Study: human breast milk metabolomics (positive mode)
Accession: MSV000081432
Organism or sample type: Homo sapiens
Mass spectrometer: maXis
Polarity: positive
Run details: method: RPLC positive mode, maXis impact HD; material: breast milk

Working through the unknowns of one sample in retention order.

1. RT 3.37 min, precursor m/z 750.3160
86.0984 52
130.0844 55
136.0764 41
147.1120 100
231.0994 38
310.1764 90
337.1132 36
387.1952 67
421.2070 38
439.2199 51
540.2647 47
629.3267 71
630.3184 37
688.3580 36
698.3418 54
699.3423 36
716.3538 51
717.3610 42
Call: Low-mass fragments fit 147.1120 C6H15N2O2+.

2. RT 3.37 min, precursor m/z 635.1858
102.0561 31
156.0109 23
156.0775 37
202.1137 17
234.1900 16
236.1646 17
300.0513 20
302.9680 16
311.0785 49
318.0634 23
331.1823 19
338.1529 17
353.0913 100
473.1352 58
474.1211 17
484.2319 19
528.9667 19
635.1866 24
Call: Tentatively COc1cc(NS(=O)(=O)c2ccc(NC3OC(CO)C(OC4OC(CO)C(O)C(O)C4O)C(O)C3O)cc2)nc(OC)n1 or a related isomer (C24H34N4O14S, [M+H]+). This scan alone may not settle the call.
Peaks:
  102.0561 = C4H8NO2+
  156.0109 = C6H6NO2S+
  156.0775 = C6H10N3O2+
  234.1900 = C12H28NOS+
  236.1646 = C14H22NO2+
  473.1352 = C18H25N4O9S+
  484.2319 = C22H34N3O9+
  635.1866 = C24H35N4O14S+ (precursor)
Possible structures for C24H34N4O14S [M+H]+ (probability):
  COc1cc(NS(=O)(=O)c2ccc(NC3OC(CO)C(OC4OC(CO)C(O)C(O)C4O)C(O)C3O)cc2)nc(OC)n1 68%
  not listed 32%

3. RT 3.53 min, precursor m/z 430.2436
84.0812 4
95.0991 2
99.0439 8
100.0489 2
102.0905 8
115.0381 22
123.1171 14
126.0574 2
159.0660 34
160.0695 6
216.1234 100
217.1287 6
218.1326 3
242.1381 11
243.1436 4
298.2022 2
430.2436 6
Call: Likely COC(=O)CCC(=O)OCCN1C(C)(C)CC(OC(=O)CCC(=O)OC)CC1(C)C (C21H35NO8, [M+H]+).
Peaks:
  84.0812 = C5H10N+ tetrahydropyridinium (piperidine type)
  99.0439 = C5H7O2+
  102.0905 = C5H12NO+
  115.0381 = C5H7O3+ (*C(=O)CCC(=O)OC)
  123.1171 = C9H15+
  159.0660 = C7H11O4+ (*CCOC(=O)CCC(=O)OC)
  216.1234 = C10H18NO4+
  242.1381 = C12H20NO4+
  430.2436 = C21H36NO8+ (precursor)
Possible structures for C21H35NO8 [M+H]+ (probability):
  COC(=O)CCC(=O)OCCN1C(C)(C)CC(OC(=O)CCC(=O)OC)CC1(C)C 77%
  not listed 23%

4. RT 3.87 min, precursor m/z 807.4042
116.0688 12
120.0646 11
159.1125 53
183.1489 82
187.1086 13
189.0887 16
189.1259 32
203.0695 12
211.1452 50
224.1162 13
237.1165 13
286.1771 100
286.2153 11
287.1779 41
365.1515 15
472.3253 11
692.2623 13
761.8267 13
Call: Low-mass fragments fit 120.0646 C4H10NO3+.

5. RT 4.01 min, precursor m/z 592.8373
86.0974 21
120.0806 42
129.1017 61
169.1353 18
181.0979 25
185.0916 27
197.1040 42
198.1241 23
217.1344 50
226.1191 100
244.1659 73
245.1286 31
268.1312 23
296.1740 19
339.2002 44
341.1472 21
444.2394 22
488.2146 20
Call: Low-mass fragments fit 169.1353 C9H17N2O+, 86.0974 C5H12N+. Commonly read as 86.0974 (leucine or isoleucine immonium), though other structures fit.

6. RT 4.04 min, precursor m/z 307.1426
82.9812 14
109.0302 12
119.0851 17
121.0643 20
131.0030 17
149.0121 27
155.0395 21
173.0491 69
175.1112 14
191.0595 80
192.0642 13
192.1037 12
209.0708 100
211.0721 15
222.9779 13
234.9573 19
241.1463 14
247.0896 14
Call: Not annotated.

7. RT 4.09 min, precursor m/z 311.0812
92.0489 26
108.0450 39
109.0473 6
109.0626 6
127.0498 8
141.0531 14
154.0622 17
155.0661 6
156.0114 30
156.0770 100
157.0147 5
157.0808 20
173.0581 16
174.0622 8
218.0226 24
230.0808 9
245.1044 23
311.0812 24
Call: Likely Sulfadimethoxine, COc1cc(NS(=O)(=O)c2ccc(N)cc2)nc(OC)n1 (C12H14N4O4S, [M+H]+).
Peaks:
  92.0489 = C6H6N+ (*c1ccc(N)cc1)
  108.0450 = C6H6NO+
  109.0626 = C2H9N2O3+
  127.0498 = C5H7N2O2+
  154.0622 = C6H8N3O2+ (*Nc1cc(OC)nc(OC)n1)
  156.0114 = C6H6NO2S+ (*S(=O)(=O)c1ccc(N)cc1)
  156.0770 = C6H10N3O2+ (*Nc1cc(OC)nc(OC)n1)
  218.0226 = C6H8N3O4S+ (*S(=O)(=O)Nc1cc(OC)nc(OC)n1)
  245.1044 = C12H13N4O2+ loss of H2O2S
  311.0812 = C12H15N4O4S+ (precursor)
Possible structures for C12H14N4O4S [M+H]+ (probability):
  Sulfadimethoxine, COc1cc(NS(=O)(=O)c2ccc(N)cc2)nc(OC)n1 76%
  sulphamoprine, COc1cc(OC)nc(NS(=O)(=O)c2ccc(N)cc2)n1 9%
  Sulfadoxine, COc1ncnc(NS(=O)(=O)c2ccc(N)cc2)c1OC 5%
  not listed 10%

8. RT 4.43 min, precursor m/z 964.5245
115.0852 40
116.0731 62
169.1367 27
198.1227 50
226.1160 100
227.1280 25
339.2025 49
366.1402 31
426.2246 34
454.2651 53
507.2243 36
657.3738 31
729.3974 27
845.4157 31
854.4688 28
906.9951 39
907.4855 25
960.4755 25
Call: Low-mass fragments fit 115.0852 C5H11N2O+.

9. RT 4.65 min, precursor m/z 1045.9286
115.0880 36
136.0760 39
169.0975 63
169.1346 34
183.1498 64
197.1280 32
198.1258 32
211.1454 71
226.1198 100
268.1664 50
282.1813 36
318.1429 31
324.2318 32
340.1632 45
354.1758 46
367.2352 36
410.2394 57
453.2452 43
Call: Low-mass fragments fit 115.0880 C5H11N2O+.

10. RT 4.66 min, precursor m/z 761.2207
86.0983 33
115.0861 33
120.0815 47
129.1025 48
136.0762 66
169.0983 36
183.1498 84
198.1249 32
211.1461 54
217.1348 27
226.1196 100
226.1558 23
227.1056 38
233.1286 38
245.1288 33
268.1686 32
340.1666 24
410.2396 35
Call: Low-mass fragments fit 120.0815 C8H10N+, 115.0861 C5H11N2O+, 86.0983 C5H12N+. Commonly read as 120.0815 (phenylalanine immonium), 86.0983 (leucine or isoleucine immonium), though other structures fit.

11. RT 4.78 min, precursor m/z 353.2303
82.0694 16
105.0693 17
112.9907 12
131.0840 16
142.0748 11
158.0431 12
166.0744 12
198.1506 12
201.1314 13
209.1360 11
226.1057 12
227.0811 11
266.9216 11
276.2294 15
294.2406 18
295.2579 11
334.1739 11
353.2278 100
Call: Tentative composition C18H34NaO5+. Another ion of the same compound would help confirm this.

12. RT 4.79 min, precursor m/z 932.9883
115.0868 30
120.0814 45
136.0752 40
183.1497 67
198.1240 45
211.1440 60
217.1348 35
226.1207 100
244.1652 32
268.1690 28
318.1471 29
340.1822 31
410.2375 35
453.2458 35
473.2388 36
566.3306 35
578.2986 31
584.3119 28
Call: Low-mass fragments fit 120.0814 C8H10N+, 115.0868 C5H11N2O+. Commonly read as 120.0814 (phenylalanine immonium), though other structures fit.

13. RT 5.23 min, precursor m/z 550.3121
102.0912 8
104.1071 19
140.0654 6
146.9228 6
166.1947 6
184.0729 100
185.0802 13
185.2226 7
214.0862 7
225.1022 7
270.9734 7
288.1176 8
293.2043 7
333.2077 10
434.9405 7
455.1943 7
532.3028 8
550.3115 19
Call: Tentative composition C26H49NO9P+. This scan alone may not settle the call.
Peaks:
  102.0912 = C5H12NO+
  104.1071 = C5H14NO+
  184.0729 = C5H15NO4P+
  185.0802 = C9H13O4+
  532.3028 = C26H47NO8P+ loss of H2O
  550.3115 = C26H49NO9P+ (precursor)

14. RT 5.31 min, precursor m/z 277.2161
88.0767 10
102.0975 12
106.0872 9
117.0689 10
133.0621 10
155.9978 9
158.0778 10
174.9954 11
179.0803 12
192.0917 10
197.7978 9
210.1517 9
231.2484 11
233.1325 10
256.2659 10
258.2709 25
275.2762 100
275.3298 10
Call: Tentative composition C16H30NaO2+. Another ion of the same compound would help confirm this. Much of the strong signal is not assigned to this ion.

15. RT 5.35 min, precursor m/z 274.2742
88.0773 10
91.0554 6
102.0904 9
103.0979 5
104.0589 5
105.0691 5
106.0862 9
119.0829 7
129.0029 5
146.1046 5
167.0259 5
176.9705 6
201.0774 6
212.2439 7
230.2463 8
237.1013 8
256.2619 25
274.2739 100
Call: Tentative composition C16H36NO2+.

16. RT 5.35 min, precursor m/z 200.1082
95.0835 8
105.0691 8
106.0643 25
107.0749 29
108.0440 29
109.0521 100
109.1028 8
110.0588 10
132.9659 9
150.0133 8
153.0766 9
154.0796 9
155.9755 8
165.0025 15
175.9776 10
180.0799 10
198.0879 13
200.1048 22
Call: Ion C13H14NO+, likely [M+H]+ of C13H13NO; structure open.
Peaks:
  105.0691 = C8H9+ loss of C5H5NO
  106.0643 = C7H8N+ loss of C6H6O
  108.0440 = C6H6NO+ loss of C7H8
  110.0588 = C6H8NO+ loss of C7H6
Possible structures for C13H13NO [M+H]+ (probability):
  p-(p-Toluidino)phenol, Cc1ccc(Nc2ccc(O)cc2)cc1 21%
  3-(4-methylanilino)phenol, Cc1ccc(Nc2cccc(O)c2)cc1 5%
  4-(3-methylanilino)phenol, Cc1cccc(Nc2ccc(O)cc2)c1 3%
  not listed 71%

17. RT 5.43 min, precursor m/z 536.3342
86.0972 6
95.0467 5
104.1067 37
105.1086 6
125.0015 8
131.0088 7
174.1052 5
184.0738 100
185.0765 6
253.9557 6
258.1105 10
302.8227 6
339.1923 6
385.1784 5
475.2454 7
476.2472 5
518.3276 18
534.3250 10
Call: Tentative composition C26H51NO8P+.
Peaks:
  86.0972 = C5H12N+
  104.1067 = C5H14NO+
  125.0015 = C2H6O4P+
  184.0738 = C5H15NO4P+
  339.1923 = C15H32O6P+
  518.3276 = C26H49NO7P+ loss of H2O

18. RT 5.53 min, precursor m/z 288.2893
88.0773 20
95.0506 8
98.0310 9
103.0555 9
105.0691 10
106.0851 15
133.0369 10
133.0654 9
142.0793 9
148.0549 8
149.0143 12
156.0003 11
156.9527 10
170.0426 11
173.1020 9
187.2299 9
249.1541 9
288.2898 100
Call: Tentative composition C17H38NO2+.

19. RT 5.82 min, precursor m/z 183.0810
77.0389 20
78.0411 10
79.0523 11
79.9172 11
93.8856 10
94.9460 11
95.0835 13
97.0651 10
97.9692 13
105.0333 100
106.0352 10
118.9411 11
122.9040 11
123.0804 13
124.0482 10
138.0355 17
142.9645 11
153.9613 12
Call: Tentatively Benzophenone, O=C(c1ccccc1)c1ccccc1 (C13H10O, [M+H]+). Much of the strong signal is not assigned to this ion.

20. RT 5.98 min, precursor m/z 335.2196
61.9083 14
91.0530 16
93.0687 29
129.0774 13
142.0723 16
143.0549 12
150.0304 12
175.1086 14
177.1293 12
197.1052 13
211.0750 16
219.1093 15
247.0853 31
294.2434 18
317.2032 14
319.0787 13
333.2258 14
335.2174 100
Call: Tentative composition C18H32NaO4+. Another ion of the same compound would help confirm this. Much of the strong signal is not assigned to this ion.

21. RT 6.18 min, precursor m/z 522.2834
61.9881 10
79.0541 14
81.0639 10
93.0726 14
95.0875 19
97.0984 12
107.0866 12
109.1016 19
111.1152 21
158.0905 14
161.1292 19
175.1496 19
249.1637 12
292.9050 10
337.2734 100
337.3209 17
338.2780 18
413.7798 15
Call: Tentative composition C24H45NO9P+.
Peaks:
  79.0541 = C6H7+
  107.0866 = C8H11+
  109.1016 = C8H13+
  175.1496 = C13H19+
  337.2734 = C21H37O3+

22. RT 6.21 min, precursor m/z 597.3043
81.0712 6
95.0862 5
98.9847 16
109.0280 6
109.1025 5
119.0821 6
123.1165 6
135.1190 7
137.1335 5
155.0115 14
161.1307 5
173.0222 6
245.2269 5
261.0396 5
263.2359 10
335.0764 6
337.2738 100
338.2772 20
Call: A weak lead: LPI 18:2, C27H49O12P, [M+H]+.
Peaks:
  81.0712 = C6H9+
  95.0862 = C7H11+
  98.9847 = H4O4P+
  109.0280 = C6H5O2+
  109.1025 = C8H13+
  123.1165 = C9H15+
  137.1335 = C10H17+
  245.2269 = C18H29+
  263.2359 = C18H31O+
  335.0764 = C9H20O11P+
  337.2738 = C21H37O3+

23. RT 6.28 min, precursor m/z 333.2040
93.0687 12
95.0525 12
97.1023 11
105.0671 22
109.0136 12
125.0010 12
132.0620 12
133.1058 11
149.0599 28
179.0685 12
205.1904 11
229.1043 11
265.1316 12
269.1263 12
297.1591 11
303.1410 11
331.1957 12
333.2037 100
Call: The ion is C18H30NaO4+. Another ion of the same compound would help confirm this. Much of the strong signal is not assigned to this ion.

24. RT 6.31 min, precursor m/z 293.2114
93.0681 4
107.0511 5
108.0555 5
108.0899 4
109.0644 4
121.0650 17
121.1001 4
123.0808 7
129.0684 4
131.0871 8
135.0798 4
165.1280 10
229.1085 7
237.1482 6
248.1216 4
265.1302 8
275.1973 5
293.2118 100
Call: Tentative composition C18H29O3+.

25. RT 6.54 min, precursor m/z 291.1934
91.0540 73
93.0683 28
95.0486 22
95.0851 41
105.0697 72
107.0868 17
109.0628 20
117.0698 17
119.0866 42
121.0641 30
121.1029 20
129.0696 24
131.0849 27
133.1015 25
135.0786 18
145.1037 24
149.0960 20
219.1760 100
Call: Tentative composition C18H27O3+.
Peaks:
  91.0540 = C7H7+
  95.0486 = C6H7O+
  95.0851 = C7H11+
  105.0697 = C8H9+
  107.0868 = C8H11+
  117.0698 = C9H9+
  119.0866 = C9H11+
  121.0641 = C8H9O+
  121.1029 = C9H13+
  129.0696 = C10H9+
  131.0849 = C10H11+
  133.1015 = C10H13+
  149.0960 = C10H13O+
  219.1760 = C15H23O+ loss of C3H4O2
